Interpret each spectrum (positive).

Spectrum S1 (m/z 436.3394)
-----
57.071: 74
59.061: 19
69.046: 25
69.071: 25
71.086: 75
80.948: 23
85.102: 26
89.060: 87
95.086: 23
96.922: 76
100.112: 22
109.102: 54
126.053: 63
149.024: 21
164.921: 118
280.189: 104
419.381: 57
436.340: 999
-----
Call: Likely formula C24H47NO4 ([M+Na]+, ion C24H47NNaO4+). Likely class: Carboxylic acids and derivatives. This ion alone may not settle the call. Confidence 0.92. It comes off at 31.7 min.
Fragment ions: 436.340 C24H47NNaO4+ (precursor); 280.189 C14H27NNaO3+ (loss of C10H20O); 126.053 C4H9NNaO2+; 109.102 C8H13+; 100.112 C6H14N+; 95.086 C7H11+; 85.102 C6H13+; 71.086 C5H11+; 69.071 C5H9+; 57.071 C4H9+

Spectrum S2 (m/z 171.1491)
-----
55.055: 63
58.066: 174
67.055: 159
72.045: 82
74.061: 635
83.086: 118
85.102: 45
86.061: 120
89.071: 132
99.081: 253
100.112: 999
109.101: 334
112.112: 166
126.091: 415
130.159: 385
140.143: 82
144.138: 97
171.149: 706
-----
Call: Likely formula C9H18N2O ([M+H]+, ion C9H19N2O+). Confidence 0.87. It comes off at 32.2 min.
Fragment ions: 171.149 C9H19N2O+ (precursor); 144.138 C8H18NO+ (loss of HCN); 126.091 C7H12NO+ (loss of C2H7N); 112.112 C7H14N+ (loss of C2H5NO); 109.101 C8H13+ (loss of CH6N2O); 100.112 C6H14N+ (loss of C3H5NO); 99.081 C6H11O+ (loss of C3H8N2); 89.071 C3H9N2O+ (loss of C6H10); 86.061 C4H8NO+ (loss of C5H11N); 85.102 C6H13+ (loss of C3H6N2O); 83.086 C6H11+ (loss of C3H8N2O); 74.061 C3H8NO+ (loss of C6H11N); 72.045 C3H6NO+ (loss of C6H13N); 67.055 C5H7+ (loss of C4H12N2O); 58.066 C3H8N+ (loss of C6H11NO); 55.055 C4H7+ (loss of C5H12N2O)

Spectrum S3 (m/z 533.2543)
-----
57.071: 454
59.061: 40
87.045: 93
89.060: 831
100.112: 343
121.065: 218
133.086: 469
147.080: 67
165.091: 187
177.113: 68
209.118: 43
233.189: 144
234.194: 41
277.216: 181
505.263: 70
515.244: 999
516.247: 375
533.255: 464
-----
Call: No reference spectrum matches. Formula: undetermined. Precursor loses H2O to 515.244. Small ions: 133.086 C6H13O3+, 121.065 C8H9O+, 100.112 C6H14N+. It comes off at 33.7 min.

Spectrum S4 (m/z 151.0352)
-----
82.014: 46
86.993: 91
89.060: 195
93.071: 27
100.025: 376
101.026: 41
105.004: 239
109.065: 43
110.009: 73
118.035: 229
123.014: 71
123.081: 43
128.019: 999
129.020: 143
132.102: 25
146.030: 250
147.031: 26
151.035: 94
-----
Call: Probably not a sample metabolite as such: magnesium adduct ion, MgC5H7N2O2+. Confidence 0.79. It comes off at 34.2 min.

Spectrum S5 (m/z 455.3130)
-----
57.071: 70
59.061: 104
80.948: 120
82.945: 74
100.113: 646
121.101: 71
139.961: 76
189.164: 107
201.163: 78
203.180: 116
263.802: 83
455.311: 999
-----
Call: Composition C27H44NaO4+; not identified further. This ion alone may not settle the call. It comes off at 30.2 min.

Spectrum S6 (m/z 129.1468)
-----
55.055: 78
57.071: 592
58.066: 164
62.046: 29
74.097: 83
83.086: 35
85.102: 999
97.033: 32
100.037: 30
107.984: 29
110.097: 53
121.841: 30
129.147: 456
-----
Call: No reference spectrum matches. Formula: undetermined. It comes off at 29.1 min.

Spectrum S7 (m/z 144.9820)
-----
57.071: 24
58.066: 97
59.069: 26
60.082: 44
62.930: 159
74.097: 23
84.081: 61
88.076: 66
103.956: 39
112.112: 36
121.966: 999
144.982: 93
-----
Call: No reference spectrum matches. Formula: undetermined. It comes off at 32.3 min.

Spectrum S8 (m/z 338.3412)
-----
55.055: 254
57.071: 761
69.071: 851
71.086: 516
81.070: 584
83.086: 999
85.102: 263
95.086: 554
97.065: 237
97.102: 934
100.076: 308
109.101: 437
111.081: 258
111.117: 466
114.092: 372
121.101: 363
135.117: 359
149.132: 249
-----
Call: Likely formula C22H43NO ([M+H]+, ion C22H44NO+). Likely class: Fatty Acyls. Confidence 0.94. It comes off at 33.8 min.
Fragment ions: 149.132 C11H17+ (loss of C11H27NO); 135.117 C10H15+; 121.101 C9H13+; 114.092 C6H12NO+; 111.117 C8H15+; 111.081 C7H11O+; 109.101 C8H13+; 100.076 C5H10NO+; 97.102 C7H13+; 97.065 C6H9O+; 95.086 C7H11+; 85.102 C6H13+; 83.086 C6H11+; 81.070 C6H9+; 71.086 C5H11+; 69.071 C5H9+; 57.071 C4H9+; 55.055 C4H7+

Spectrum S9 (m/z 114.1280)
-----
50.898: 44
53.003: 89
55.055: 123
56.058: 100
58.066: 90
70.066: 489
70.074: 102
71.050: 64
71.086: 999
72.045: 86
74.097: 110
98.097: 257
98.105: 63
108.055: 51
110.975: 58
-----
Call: Best ion formula, uncertain: C7H16N+. Confidence 0.67. It comes off at 26.8 min.
Fragment ions: 98.097 C6H12N+ (loss of CH4); 74.097 C4H12N+ (loss of C3H4); 71.086 C5H11+ (loss of C2H5N); 70.066 C4H8N+ (loss of C3H8); 55.055 C4H7+ (loss of C3H9N)

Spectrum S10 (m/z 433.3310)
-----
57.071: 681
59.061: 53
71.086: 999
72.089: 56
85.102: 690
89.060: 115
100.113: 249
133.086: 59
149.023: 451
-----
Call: Likely formula C27H44O4 ([M+H]+, ion C27H45O4+). Likely class: Benzene and substituted derivatives. Confidence 0.90. It comes off at 30.2 min.
Structure candidates for C27H44O4 [M+H]+, most likely first: CC(C)CCCCCCCOC(=O)c1ccccc1C(=O)OCCCCCCC(C)C, p=0.14; 2-O-decyl 1-O-nonyl benzene-1,2-dicarboxylate, CCCCCCCCCCOC(=O)c1ccccc1C(=O)OCCCCCCCCC, p=0.09; not listed, p=0.77
Fragment ions: 149.023 C8H5O3+; 85.102 C6H13+; 71.086 C5H11+; 57.071 C4H9+

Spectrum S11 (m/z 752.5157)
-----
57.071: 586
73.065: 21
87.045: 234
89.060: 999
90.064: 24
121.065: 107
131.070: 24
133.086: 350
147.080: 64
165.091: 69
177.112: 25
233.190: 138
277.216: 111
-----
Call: Likely CC(C)(C)CC(C)(C)c1ccc(OCCOCCOCCOCCOCCOCCOCCOCCOCCOCCOCCOCCO)cc1 (C38H70O13, [M+NH4]+). Confidence 0.75. It comes off at 30.3 min.
Structure candidates for C38H70O13 [M+NH4]+, most likely first: CC(C)(C)CC(C)(C)c1ccc(OCCOCCOCCOCCOCCOCCOCCOCCOCCOCCOCCOCCO)cc1, p=0.75; CCCCCCCCc1ccc(OCCOCCOCCOCCOCCOCCOCCOCCOCCOCCOCCOCCO)cc1, p=0.04; not listed, p=0.21
Fragment ions: 277.216 C18H29O2+ from *CCOCCOc1ccc(C(C)(C)CC(C)(C)C)cc1; 233.190 C16H25O+ from *CCOc1ccc(C(C)(C)CC(C)(C)C)cc1; 165.091 C10H13O2+; 147.080 C10H11O+; 133.086 C6H13O3+ from *CCOCCOCCO; 121.065 C8H9O+; 89.060 C4H9O2+ from *CCOCCO; 87.045 C4H7O2+; 57.071 C4H9+ from *C(C)(C)C

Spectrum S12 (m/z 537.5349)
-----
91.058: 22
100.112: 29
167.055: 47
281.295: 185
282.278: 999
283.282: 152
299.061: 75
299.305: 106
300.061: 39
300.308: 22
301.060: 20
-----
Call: [M+H]+ of C34H68N2O2; probably N-[2-(hexadecanoylamino)ethyl]hexadecanamide, CCCCCCCCCCCCCCCC(=O)NCCNC(=O)CCCCCCCCCCCCCCC or a near isomer. Likely class: Fatty Acyls. Confidence 0.72. It comes off at 33.8 min.
Structure candidates for C34H68N2O2 [M+H]+, most likely first: N-[2-(hexadecanoylamino)ethyl]hexadecanamide, CCCCCCCCCCCCCCCC(=O)NCCNC(=O)CCCCCCCCCCCCCCC, p=0.72; 2-hexyl-N-[2-(2-hexyldecanoylamino)ethyl]decanamide, CCCCCCCCC(CCCCCC)C(=O)NCCNC(=O)C(CCCCCC)CCCCCCCC, p=0.04; not listed, p=0.24
Fragment ions: 299.305 C18H39N2O+; 282.278 C18H36NO+; 281.295 C18H37N2+

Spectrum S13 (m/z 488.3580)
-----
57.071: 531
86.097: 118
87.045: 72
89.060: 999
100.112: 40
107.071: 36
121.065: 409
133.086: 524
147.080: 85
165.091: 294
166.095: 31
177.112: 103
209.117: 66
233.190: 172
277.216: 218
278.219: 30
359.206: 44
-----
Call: Likely CC(C)(C)CC(C)(C)c1ccc(OCCOCCOCCOCCOCCOCCO)cc1 (C26H46O7, [M+NH4]+). Confidence 0.77. It comes off at 29.5 min.
Structure candidates for C26H46O7 [M+NH4]+, most likely first: CC(C)(C)CC(C)(C)c1ccc(OCCOCCOCCOCCOCCOCCO)cc1, p=0.77; not listed, p=0.23
Fragment ions: 359.206 C18H31O7+ from *c1ccc(OCCOCCOCCOCCOCCOCCO)cc1; 233.190 C16H25O+ from *CCOc1ccc(C(C)(C)CC(C)(C)C)cc1; 209.117 C12H17O3+; 165.091 C10H13O2+; 147.080 C10H11O+; 121.065 C8H9O+; 87.045 C4H7O2+; 57.071 C4H9+ from *C(C)(C)C

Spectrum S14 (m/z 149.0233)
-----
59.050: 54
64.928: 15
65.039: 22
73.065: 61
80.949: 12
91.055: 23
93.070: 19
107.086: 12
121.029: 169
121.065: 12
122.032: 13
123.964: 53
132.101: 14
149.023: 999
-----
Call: Composition C8H5O3+; not identified further. Possibly formed in the source. It comes off at 33.5 min.

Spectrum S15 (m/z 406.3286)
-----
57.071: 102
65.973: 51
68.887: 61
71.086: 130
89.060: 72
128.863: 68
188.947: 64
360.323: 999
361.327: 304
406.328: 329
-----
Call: Composition C23H45NNaO3+; not identified further. This ion alone may not settle the call. It comes off at 33.8 min.

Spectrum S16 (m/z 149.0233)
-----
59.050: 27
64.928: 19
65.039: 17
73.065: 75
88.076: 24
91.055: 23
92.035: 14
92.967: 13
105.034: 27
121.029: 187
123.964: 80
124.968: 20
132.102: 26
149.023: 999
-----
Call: Composition C8H5O3+; not identified further. Possibly formed in the source. It comes off at 34.2 min.

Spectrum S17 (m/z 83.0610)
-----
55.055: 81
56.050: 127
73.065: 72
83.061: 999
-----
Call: Likely formula C4H6N2 ([M+H]+, ion C4H7N2+). It comes off at 29.6 min.

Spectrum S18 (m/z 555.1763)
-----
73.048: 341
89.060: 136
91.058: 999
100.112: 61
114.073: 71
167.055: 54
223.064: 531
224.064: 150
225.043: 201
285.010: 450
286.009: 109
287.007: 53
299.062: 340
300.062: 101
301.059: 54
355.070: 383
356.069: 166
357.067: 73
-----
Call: Likely siloxane background ion. Confidence 0.95. It comes off at 33.1 min.

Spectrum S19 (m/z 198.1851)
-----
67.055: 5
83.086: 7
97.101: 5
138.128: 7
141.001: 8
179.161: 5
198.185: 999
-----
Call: Likely formula C12H23NO ([M+H]+, ion C12H24NO+). Confidence 0.72. It comes off at 34.1 min.
Structure candidates for C12H23NO [M+H]+, most likely first: 4-(2,2,3-trimethylcyclopentyl)butanamide, CC1CCC(CCCC(N)=O)C1(C)C, p=0.12; not listed, p=0.88
Fragment ions: 198.185 C12H24NO+ (precursor); 138.128 C9H16N+ (loss of C3H8O); 97.101 C7H13+ (loss of C5H11NO); 83.086 C6H11+ (loss of C6H13NO); 67.055 C5H7+ (loss of C7H17NO)

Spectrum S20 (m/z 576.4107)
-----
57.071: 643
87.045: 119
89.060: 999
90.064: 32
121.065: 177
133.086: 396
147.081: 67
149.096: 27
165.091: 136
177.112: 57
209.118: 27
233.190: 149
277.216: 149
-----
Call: Tentatively Anapoe-X-114, CC(C)(C)CC(C)(C)c1ccc(OCCOCCOCCOCCOCCOCCOCCOCCO)cc1 (C30H54O9, [M+NH4]+). Confidence 0.52. It comes off at 28.2 min.
Structure candidates for C30H54O9 [M+NH4]+, most likely first: Anapoe-X-114, CC(C)(C)CC(C)(C)c1ccc(OCCOCCOCCOCCOCCOCCOCCOCCO)cc1, p=0.52; CCCCCCCCc1ccc(OCCOCCOCCOCCOCCOCCOCCOCCO)cc1, p=0.11; not listed, p=0.37
Fragment ions: 277.216 C18H29O2+; 233.190 C16H25O+; 177.112 C8H17O4+; 165.091 C10H13O2+; 147.081 C10H11O+; 133.086 C6H13O3+; 121.065 C8H9O+; 89.060 C4H9O2+; 87.045 C4H7O2+; 57.071 C4H9+

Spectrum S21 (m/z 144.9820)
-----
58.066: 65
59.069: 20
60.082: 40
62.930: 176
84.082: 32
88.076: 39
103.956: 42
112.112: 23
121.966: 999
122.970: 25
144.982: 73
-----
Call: Likely inorganic or metal-containing ion. This scan alone may not settle the call. Confidence 0.78. It comes off at 33.7 min.

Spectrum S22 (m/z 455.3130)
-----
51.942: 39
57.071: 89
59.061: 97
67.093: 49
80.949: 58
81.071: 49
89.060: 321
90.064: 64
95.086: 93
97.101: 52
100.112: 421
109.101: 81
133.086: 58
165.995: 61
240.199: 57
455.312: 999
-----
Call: Composition C27H44NaO4+; not identified further. This ion alone may not settle the call. It comes off at 31.4 min.

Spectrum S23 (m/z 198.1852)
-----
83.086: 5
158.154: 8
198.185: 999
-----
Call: Likely formula C12H23NO ([M+H]+, ion C12H24NO+). This scan alone may not settle the call. Confidence 0.78. It comes off at 32.5 min.
Structure candidates for C12H23NO [M+H]+, most likely first: Azacyclotridecan-2-one, O=C1CCCCCCCCCCCN1, p=0.23; 4-(2,2,3-trimethylcyclopentyl)butanamide, CC1CCC(CCCC(N)=O)C1(C)C, p=0.04; not listed, p=0.73
Fragment ions: 198.185 C12H24NO+ (precursor); 158.154 C9H20NO+ (loss of C3H4); 83.086 C6H11+ (loss of C6H13NO)

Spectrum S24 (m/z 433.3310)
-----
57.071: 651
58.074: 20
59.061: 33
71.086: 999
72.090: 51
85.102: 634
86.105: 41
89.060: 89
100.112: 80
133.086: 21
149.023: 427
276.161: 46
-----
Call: Likely formula C27H44O4 ([M+H]+, ion C27H45O4+). Likely class: Benzene and substituted derivatives. Confidence 0.91. It comes off at 31.0 min.
Structure candidates for C27H44O4 [M+H]+, most likely first: CC(C)CCCCCCCOC(=O)c1ccccc1C(=O)OCCCCCCC(C)C, p=0.14; 2-O-decyl 1-O-nonyl benzene-1,2-dicarboxylate, CCCCCCCCCCOC(=O)c1ccccc1C(=O)OCCCCCCCCC, p=0.09; not listed, p=0.77
Fragment ions: 149.023 C8H5O3+; 85.102 C6H13+; 71.086 C5H11+; 57.071 C4H9+

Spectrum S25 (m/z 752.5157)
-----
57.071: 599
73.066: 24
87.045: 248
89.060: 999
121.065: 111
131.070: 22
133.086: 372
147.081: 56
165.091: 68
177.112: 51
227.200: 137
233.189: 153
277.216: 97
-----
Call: Likely CC(C)(C)CC(C)(C)c1ccc(OCCOCCOCCOCCOCCOCCOCCOCCOCCOCCOCCOCCO)cc1 (C38H70O13, [M+NH4]+). Likely class: Benzene and substituted derivatives. Confidence 0.75. It comes off at 32.1 min.
Structure candidates for C38H70O13 [M+NH4]+, most likely first: CC(C)(C)CC(C)(C)c1ccc(OCCOCCOCCOCCOCCOCCOCCOCCOCCOCCOCCOCCO)cc1, p=0.75; CCCCCCCCc1ccc(OCCOCCOCCOCCOCCOCCOCCOCCOCCOCCOCCOCCO)cc1, p=0.04; not listed, p=0.21
Fragment ions: 277.216 C18H29O2+ from *CCOCCOc1ccc(C(C)(C)CC(C)(C)C)cc1; 233.189 C16H25O+ from *CCOc1ccc(C(C)(C)CC(C)(C)C)cc1; 227.200 C14H27O2+; 177.112 C8H17O4+ from *CCOCCOCCOCCO; 165.091 C10H13O2+; 147.081 C10H11O+; 133.086 C6H13O3+ from *CCOCCOCCO; 121.065 C8H9O+; 89.060 C4H9O2+ from *CCOCCO; 87.045 C4H7O2+; 57.071 C4H9+ from *C(C)(C)C

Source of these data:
Organism listed for the study: Water
Study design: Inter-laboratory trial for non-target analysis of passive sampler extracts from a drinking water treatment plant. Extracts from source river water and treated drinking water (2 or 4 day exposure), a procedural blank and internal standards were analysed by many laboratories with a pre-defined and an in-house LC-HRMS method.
Material: river water passive sampler extract
Method: in-house method, reversed-phase LC-HRMS
